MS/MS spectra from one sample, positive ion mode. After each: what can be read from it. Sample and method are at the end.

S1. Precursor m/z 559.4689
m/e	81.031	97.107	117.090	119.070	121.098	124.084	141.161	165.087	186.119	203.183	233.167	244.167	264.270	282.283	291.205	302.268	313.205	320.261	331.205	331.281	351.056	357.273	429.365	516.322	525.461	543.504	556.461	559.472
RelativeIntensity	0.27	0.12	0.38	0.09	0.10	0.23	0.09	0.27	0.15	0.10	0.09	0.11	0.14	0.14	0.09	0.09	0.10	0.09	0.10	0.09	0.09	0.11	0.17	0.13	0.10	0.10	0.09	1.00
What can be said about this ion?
Ion formula probably C36H63O4+. This scan alone may not settle the call. tR 8.9 min.

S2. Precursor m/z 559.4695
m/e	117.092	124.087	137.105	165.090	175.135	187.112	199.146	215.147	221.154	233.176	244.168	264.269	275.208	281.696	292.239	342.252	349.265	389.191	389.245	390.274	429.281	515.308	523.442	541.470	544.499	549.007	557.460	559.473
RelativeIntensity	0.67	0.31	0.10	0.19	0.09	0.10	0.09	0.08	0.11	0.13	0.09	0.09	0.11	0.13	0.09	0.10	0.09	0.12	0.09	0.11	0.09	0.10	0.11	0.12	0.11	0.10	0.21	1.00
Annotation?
Ion formula probably C36H63O4+. This scan alone may not settle the call. tR 8.9 min.

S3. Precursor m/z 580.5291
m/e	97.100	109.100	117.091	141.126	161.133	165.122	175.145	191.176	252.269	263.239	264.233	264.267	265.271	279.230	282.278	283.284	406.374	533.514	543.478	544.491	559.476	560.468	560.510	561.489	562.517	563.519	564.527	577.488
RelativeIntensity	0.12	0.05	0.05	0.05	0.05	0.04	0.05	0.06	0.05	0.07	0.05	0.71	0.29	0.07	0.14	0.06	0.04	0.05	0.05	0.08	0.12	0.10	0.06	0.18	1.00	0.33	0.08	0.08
assignment	-	-	C6H13O2+	C9H17O+	-	-	-	-	C17H34N+	-	-	C18H34N+	-	C18H31O2+	C18H36NO+	-	-	-	-	-	-	-	-	-	C36H68NO3+	-	-	-
What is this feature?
Ion C36H70NO4+, likely [M+H]+ of C36H69NO4; structure open. Likely class: Sphingolipids. tR 8.9 min.

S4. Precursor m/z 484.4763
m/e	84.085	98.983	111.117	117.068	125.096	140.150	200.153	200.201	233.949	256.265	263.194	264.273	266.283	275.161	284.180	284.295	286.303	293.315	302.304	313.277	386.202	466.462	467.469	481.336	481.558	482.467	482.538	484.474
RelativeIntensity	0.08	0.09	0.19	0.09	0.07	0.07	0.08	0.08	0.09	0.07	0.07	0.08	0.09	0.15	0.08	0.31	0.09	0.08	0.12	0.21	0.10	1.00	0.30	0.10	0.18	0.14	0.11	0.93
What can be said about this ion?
Small ions: 125.096 C8H13O+, 111.117 C8H15+. No formula scored well. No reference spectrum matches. tR 8.9 min.

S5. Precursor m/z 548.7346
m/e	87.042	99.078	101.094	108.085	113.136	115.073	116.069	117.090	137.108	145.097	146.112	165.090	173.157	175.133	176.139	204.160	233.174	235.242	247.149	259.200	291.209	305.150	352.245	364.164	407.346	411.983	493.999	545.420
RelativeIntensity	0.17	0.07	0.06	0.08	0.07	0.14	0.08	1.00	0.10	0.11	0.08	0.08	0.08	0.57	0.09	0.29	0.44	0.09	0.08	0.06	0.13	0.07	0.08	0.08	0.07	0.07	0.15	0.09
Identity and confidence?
Small ions: 116.069 C5H10NO2+. No formula scored well. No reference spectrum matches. tR 8.9 min.

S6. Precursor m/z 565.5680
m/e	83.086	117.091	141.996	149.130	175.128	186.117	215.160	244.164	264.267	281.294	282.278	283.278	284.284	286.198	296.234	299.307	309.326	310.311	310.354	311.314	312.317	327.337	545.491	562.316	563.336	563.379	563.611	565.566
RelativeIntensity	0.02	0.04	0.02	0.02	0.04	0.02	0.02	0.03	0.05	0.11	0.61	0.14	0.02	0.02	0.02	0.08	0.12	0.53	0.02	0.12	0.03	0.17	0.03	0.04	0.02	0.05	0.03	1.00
assignment	-	C6H13O2+	-	-	-	-	-	-	C18H34N+	C18H37N2+	C18H36NO+	-	-	-	-	-	C20H41N2+	-	-	-	-	C20H43N2O+	-	-	-	-	-	C36H73N2O2+ precursor
Which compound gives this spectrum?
Likely N-[2-(hexadecanoylamino)ethyl]octadecanamide, CCCCCCCCCCCCCCCCCC(=O)NCCNC(=O)CCCCCCCCCCCCCCC or a close isomer (C36H72N2O2, [M+H]+). Likely class: Fatty Acyls. This scan alone may not settle the call. tR 8.8 min.
Ranked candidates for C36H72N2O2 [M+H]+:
  N-[2-(hexadecanoylamino)ethyl]octadecanamide, CCCCCCCCCCCCCCCCCC(=O)NCCNC(=O)CCCCCCCCCCCCCCC (74%)
  other (26%)

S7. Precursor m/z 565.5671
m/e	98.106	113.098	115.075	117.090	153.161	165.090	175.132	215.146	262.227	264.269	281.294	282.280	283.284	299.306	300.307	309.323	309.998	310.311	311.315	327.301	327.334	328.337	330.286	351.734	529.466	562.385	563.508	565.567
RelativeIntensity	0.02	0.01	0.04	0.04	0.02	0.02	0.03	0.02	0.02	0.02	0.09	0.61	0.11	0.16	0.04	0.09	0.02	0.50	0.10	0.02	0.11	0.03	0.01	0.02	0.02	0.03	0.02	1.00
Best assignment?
Ion formula probably C36H73N2O2+. This scan alone may not settle the call. tR 8.8 min.

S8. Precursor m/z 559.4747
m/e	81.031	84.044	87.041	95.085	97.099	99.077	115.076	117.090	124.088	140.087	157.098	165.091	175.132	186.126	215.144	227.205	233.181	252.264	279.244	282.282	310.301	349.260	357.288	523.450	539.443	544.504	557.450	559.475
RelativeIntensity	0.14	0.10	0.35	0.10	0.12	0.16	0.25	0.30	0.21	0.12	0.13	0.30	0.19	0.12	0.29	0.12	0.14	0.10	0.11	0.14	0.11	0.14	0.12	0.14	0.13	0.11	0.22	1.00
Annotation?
Small ions: 95.085 C7H11+, 84.044 C4H6NO+. No formula scored well. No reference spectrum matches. tR 8.9 min.

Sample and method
Organism or sample type: Homo sapiens
MS platform: maXis impact HD
Method: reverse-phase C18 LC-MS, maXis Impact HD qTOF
Extract: 90% ethanol-water
Material: stool (fecal swab)
Study: American Gut Phase 1 - Metabolomics
Accession: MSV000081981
